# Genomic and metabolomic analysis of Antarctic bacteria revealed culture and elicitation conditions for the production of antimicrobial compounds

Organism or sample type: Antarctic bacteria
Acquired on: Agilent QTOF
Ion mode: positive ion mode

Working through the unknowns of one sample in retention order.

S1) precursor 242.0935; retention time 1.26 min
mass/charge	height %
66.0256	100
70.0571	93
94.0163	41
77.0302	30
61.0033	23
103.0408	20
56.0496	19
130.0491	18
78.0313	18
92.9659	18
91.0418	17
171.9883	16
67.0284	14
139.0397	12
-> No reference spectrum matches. No formula scored well. Small ions: 56.0496 C3H6N+.

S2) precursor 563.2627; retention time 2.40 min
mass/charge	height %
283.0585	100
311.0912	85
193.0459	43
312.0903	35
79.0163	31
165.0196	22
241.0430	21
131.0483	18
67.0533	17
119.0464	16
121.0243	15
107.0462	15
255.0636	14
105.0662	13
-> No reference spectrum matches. No formula scored well.

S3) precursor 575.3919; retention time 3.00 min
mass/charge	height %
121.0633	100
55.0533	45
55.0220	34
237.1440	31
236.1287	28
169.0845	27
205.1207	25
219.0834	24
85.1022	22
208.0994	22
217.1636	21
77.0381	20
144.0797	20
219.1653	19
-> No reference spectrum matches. No formula scored well. Small ions: 85.1022 C6H13+, 55.0533 C4H7+.

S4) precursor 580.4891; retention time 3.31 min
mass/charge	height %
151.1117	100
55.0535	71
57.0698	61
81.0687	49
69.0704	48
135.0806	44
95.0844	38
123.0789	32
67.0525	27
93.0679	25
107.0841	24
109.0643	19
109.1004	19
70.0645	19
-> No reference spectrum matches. Formula candidates: C35H66NO5+ (89% of fragment height). If C35H66NO5+: main product ions: 151.1117 C10H15O+, 135.0806 C9H11O+, 123.0789 C8H11O+, 109.1004 C8H13+, 109.0643 C7H9O+, 107.0841 C8H11+, 95.0844 C7H11+, 81.0687 C6H9+, 69.0704 C5H9+, 67.0525 C5H7+, 57.0698 C4H9+, 55.0535 C4H7+.
